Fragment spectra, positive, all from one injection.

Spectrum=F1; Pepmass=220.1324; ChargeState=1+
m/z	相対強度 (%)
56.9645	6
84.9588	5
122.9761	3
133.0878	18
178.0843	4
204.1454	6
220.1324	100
Likely formula C13H17NO2 ([M+H]+, ion C13H18NO2+). This scan alone may not settle the call. Eluted at 5.5 min.
Peak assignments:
m/z 178.0843 C10H12NO2+ (loss of C3H6)
m/z 220.1324 C13H18NO2+ (precursor)

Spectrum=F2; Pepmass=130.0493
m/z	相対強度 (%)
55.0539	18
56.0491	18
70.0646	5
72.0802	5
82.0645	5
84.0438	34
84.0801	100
Likely formula C5H7NO3 ([M+H]+, ion C5H8NO3+). Some main peaks are unassigned, so the spectrum may be mixed. Eluted at 5.5 min.

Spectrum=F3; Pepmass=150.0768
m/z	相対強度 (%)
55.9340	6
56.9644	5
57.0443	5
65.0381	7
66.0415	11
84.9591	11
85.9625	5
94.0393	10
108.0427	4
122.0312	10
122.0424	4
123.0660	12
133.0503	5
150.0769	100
[M+H]+ of C6H7N5; best candidate, uncertain: CNc1ncnc2nc[nH]c12. Eluted at 5.5 min.

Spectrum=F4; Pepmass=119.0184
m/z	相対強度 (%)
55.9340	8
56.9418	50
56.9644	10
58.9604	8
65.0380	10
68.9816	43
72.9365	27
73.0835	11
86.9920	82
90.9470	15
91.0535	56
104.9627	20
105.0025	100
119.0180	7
Likely magnesium adduct ion: MgC2H7O4+. Eluted at 5.5 min.

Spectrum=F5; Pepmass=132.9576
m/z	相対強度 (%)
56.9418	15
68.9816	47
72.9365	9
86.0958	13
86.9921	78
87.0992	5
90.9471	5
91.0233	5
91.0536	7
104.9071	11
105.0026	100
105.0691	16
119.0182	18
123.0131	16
No confident match or formula. Eluted at 5.6 min.

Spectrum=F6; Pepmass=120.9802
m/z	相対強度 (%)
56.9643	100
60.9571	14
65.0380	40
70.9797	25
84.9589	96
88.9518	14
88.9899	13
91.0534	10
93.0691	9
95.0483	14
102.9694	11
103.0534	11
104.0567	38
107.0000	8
Likely calcium adduct ion: CaCH5O4+. Eluted at 5.4 min.

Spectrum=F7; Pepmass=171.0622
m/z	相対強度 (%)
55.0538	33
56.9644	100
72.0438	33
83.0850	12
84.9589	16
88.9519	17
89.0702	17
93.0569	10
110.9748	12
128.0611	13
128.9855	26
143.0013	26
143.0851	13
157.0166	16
Ion formula probably C6H12NaO4+. Some main peaks are unassigned, so the spectrum may be mixed. Eluted at 5.6 min.

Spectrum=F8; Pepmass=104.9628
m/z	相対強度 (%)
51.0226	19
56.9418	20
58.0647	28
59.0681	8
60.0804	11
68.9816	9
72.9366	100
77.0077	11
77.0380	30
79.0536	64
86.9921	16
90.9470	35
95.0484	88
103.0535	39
Losses from the precursor: CH4O to 72.9366. Eluted at 5.6 min.

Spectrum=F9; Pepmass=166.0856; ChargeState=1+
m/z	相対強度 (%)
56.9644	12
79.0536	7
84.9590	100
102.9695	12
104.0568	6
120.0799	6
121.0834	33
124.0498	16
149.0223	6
Ion formula probably C9H12NO2+. Some main peaks are unassigned, so the spectrum may be mixed. Eluted at 5.5 min.

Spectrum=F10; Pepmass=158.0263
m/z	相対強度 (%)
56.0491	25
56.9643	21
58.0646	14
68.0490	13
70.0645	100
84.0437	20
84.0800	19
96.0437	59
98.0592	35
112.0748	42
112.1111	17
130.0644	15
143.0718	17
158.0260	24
Ion formula probably C6H8NO2S+. Eluted at 5.6 min.
Peak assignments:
m/z 56.0491 C3H6N+
m/z 58.0646 C3H8N+ (loss of C3O2S)
m/z 68.0490 C4H6N+ (loss of C2H2O2S)
m/z 70.0645 C4H8N+ (loss of C2O2S)
m/z 84.0437 C4H6NO+ (loss of C2H2OS)
m/z 96.0437 C5H6NO+ (loss of CH2OS)
m/z 98.0592 C5H8NO+ (loss of COS)
m/z 158.0260 C6H8NO2S+ (precursor)

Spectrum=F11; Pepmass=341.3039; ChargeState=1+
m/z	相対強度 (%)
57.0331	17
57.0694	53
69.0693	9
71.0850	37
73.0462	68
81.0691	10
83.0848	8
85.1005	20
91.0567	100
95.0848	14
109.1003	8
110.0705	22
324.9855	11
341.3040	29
The ion is C21H41O3+. This scan alone may not settle the call. Some main peaks are unassigned, so the spectrum may be mixed. Eluted at 5.5 min.

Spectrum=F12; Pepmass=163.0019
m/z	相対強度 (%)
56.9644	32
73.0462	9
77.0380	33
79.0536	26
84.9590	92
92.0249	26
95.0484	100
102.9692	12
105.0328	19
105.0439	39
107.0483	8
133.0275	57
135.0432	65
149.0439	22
Likely calcium adduct ion: CaC2H7N2O4+. Eluted at 5.4 min.

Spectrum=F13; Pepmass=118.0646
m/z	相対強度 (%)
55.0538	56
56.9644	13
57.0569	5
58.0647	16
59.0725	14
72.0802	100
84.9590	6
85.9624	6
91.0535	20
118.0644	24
Ion formula probably C8H8N+. Eluted at 5.4 min.

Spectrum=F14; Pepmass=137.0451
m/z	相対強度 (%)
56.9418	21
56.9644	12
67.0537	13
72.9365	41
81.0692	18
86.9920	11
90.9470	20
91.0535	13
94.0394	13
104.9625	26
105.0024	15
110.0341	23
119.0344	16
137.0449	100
Likely formula C5H4N4O ([M+H]+, ion C5H5N4O+). Some main peaks are unassigned, so the spectrum may be mixed. Eluted at 5.6 min.

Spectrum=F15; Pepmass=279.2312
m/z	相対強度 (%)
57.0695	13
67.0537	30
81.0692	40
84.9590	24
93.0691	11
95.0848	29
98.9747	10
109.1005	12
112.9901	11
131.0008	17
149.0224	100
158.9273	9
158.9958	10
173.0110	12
The ion is C18H31O2+. Some main peaks are unassigned, so the spectrum may be mixed. Eluted at 5.6 min.

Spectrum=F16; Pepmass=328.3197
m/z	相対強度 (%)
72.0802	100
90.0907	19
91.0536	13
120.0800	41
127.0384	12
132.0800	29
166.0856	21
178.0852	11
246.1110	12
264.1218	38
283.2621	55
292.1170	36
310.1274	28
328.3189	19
Likely formula C20H41NO2 ([M+H]+, ion C20H42NO2+). Eluted at 5.4 min.

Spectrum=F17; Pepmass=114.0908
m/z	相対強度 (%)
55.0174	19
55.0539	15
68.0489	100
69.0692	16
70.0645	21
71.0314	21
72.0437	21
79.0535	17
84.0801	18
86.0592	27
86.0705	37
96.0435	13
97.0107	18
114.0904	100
Likely formula C6H11NO ([M+H]+, ion C6H12NO+). Eluted at 5.5 min.
Peak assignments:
m/z 55.0174 C3H3O+ (loss of C3H9N)
m/z 55.0539 C4H7+ (loss of C2H5NO)
m/z 68.0489 C4H6N+ (loss of C2H6O)
m/z 69.0692 C5H9+ (loss of CH3NO)
m/z 70.0645 C4H8N+ (loss of C2H4O)
m/z 72.0437 C3H6NO+ (loss of C3H6)
m/z 79.0535 C6H7+ (loss of H2O + NH3)
m/z 84.0801 C5H10N+ (loss of CH2O)
m/z 86.0592 C4H8NO+ (loss of C2H4)
m/z 114.0904 C6H12NO+ (precursor)
Possible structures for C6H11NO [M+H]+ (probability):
Caprolactam, OC1=NCCCCC1 0.33
2-imino-4-methylpentanal, CC(C)CC(=N)C=O 0.05
2-iminohexanal, CCCCC(=N)C=O 0.05
other 0.57

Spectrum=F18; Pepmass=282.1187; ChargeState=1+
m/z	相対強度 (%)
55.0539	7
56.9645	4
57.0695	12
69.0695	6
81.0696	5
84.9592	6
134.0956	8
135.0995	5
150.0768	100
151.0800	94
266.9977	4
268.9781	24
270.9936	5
The ion is C11H16N5O4+. Some main peaks are unassigned, so the spectrum may be mixed. Eluted at 5.5 min.

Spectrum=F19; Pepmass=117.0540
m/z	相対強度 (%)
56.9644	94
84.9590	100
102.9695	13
Ion formula probably C5H9O3+. This spectrum alone may not be enough to confirm it. Some main peaks are unassigned, so the spectrum may be mixed. Eluted at 5.5 min.

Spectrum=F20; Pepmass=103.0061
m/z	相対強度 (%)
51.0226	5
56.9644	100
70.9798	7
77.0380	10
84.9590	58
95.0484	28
Reads as inorganic or metal-containing ion. Eluted at 5.6 min.

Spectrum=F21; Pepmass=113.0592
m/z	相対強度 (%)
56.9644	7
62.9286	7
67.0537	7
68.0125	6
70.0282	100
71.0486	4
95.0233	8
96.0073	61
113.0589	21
Likely formula C6H8O2 ([M+H]+, ion C6H9O2+). Some main peaks are unassigned, so the spectrum may be mixed. Eluted at 5.4 min.

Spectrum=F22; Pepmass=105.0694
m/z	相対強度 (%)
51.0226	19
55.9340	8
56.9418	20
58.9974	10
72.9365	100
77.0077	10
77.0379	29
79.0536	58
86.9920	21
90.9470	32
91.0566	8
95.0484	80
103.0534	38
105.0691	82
Ion formula probably C8H9+. Eluted at 5.4 min.

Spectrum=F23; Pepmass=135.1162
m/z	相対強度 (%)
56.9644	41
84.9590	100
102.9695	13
Ion formula probably C10H15+. This ion alone may not settle the call. Some main peaks are unassigned, so the spectrum may be mixed. Eluted at 5.4 min.

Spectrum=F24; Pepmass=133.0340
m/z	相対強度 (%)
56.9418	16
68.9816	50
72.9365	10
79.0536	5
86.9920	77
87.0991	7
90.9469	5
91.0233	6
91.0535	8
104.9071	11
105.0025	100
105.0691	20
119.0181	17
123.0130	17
Likely magnesium adduct ion: MgC3H9O4+. Eluted at 5.5 min.

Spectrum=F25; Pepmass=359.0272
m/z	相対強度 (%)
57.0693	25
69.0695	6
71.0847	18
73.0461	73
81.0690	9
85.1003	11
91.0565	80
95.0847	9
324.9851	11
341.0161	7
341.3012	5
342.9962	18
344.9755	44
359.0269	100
Small ions: 95.0847 C7H11+, 85.1003 C6H13+, 81.0690 C6H9+, 71.0847 C5H11+, 69.0695 C5H9+, 57.0693 C4H9+. Eluted at 5.6 min.

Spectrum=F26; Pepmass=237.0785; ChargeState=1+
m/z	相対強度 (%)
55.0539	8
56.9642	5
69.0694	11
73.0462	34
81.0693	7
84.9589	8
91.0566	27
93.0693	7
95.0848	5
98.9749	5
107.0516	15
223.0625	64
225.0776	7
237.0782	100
Reads as siloxane background ion. Eluted at 5.5 min.

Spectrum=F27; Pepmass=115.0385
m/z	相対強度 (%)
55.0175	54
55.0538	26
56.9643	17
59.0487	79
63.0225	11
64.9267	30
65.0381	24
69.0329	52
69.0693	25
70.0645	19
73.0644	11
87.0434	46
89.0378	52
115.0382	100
Losses from the precursor: CO to 87.0434, CH2O2 to 69.0329, C2H4O2 to 55.0175. Small ions: 87.0434 C4H7O2+, 69.0329 C4H5O+, 65.0381 C5H5+, 63.0225 C5H3+, 59.0487 C3H7O+, 55.0538 C4H7+, 55.0175 C3H3O+. Eluted at 5.5 min.

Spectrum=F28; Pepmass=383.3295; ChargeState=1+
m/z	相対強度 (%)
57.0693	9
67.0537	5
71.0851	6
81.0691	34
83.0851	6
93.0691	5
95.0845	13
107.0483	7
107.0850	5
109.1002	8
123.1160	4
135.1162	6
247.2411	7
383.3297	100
[M+H]+ of C27H42O; a weak lead is 3,5-cholestadien-7-one, CC(C)CCCC(C)C1CCC2C3C(=O)C=C4C=CCCC4(C)C3CCC12C or something close to it. Class: Steroids and steroid derivatives. Eluted at 5.6 min.
Peak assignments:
m/z 57.0693 C4H9+
m/z 67.0537 C5H7+
m/z 71.0851 C5H11+
m/z 81.0691 C6H9+
m/z 83.0851 C6H11+
m/z 93.0691 C7H9+
m/z 95.0845 C7H11+
m/z 107.0483 C7H7O+
m/z 107.0850 C8H11+
m/z 109.1002 C8H13+
m/z 123.1160 C9H15+
m/z 135.1162 C10H15+
m/z 247.2411 C18H31+
m/z 383.3297 C27H43O+ (precursor)
Possible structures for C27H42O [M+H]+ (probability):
3,5-cholestadien-7-one, CC(C)CCCC(C)C1CCC2C3C(=O)C=C4C=CCCC4(C)C3CCC12C 0.41
CC(C)CCCC(C)C1CCC2C3=CC=C4CC(=O)CCC4(C)C3CCC21C 0.20
CC(C)CCCC(C)C1CCC2C3=CC(=O)C4CC=CCC4(C)C3CCC21C 0.06
other 0.33

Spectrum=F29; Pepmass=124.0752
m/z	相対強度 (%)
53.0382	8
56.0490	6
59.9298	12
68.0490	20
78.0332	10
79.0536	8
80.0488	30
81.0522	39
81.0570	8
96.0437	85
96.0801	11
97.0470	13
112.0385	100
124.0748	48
Likely formula C7H9NO ([M+H]+, ion C7H10NO+). Eluted at 5.6 min.

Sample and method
Source: Homo sapiens
Mass spectrometer: Orbitrap Fusion Lumos
Preparation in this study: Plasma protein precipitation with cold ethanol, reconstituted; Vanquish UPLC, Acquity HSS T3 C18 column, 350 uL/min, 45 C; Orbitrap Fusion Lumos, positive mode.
Material: plasma (NIST RM 8231 suite)
Group: suite 1 material C
Extract: cold ethanol protein precipitation
Method: C18 HSS T3, positive mode
Study: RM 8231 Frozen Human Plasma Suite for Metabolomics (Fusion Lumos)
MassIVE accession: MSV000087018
